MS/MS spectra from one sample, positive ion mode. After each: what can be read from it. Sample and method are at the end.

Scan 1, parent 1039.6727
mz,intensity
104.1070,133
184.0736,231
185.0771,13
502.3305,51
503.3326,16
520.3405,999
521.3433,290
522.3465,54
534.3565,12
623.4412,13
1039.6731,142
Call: Best ion formula, uncertain: C52H101N2O14P2+. Some main peaks are unassigned, so the spectrum may be mixed. Eluted at 6.9 min.

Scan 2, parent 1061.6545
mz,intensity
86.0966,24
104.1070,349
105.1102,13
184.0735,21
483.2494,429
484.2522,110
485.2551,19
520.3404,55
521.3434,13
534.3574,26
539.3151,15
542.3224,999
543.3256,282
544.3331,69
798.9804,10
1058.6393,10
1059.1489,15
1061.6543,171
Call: Best ion formula, uncertain: C52H100N2NaO14P2+. Some main peaks are unassigned, so the spectrum may be mixed. Eluted at 6.9 min.

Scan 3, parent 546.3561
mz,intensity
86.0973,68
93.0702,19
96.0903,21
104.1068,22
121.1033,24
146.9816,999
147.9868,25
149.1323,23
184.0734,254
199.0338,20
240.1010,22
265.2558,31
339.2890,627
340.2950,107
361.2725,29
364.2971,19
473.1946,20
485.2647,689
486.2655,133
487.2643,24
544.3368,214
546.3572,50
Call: Composition C28H53NO7P+; not identified further. Some main peaks are unassigned, so the spectrum may be mixed. Eluted at 7.1 min.

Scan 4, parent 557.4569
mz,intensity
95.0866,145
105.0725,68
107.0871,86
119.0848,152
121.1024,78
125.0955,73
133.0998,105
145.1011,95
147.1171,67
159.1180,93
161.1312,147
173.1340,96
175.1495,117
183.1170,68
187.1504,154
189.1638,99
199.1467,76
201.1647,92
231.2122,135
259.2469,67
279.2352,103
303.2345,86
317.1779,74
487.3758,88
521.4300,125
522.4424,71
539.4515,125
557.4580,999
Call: Best ion formula, uncertain: C36H61O4+. Eluted at 7.2 min.

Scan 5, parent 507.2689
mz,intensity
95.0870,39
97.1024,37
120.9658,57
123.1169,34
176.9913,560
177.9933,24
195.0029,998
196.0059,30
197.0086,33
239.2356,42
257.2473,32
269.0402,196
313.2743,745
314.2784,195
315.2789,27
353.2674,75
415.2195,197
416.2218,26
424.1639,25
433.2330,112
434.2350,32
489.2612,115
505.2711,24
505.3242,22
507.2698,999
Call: Likely the lipid LPG 16:0 (C22H45O9P, [M+Na]+). This scan alone may not settle the call. Eluted at 7.2 min.

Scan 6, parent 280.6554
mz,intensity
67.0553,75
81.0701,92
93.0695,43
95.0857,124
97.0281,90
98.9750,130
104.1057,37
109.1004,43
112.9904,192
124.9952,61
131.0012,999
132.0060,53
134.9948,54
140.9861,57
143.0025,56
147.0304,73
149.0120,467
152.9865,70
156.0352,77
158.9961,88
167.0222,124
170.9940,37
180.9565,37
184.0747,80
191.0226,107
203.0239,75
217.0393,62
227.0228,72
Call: Likely inorganic or metal-containing ion. This scan alone may not settle the call. Eluted at 7.2 min.

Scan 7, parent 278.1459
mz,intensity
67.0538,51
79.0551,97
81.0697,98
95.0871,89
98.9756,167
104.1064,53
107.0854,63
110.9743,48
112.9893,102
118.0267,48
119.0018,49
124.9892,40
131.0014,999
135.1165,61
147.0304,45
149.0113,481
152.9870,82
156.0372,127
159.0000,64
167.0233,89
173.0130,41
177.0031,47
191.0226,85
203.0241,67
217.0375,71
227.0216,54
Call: Fragments with one fitting formula: 107.0854 C8H11+, 81.0697 C6H9+, 67.0538 C5H7+. Formula: undetermined. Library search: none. Eluted at 7.3 min.

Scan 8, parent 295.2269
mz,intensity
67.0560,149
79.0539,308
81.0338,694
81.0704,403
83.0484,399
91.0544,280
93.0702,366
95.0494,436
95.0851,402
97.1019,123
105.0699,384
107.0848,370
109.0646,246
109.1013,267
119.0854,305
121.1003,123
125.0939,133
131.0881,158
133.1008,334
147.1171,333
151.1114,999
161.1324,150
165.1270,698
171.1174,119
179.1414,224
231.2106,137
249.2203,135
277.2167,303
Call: Neutral losses: H2O to 277.2167, CH2O2 to 249.2203, CH2O2 + H2O to 231.2106. Likely the lipid FA 18:3;O (C18H30O3, [M+H]+). Eluted at 7.4 min.

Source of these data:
Source given for the study: food metagenome
Instrument: maXis
Preparation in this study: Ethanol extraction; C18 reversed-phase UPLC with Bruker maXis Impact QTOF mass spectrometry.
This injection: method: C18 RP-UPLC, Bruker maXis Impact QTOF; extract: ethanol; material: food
Title: ONR - Human Diet - QTOF
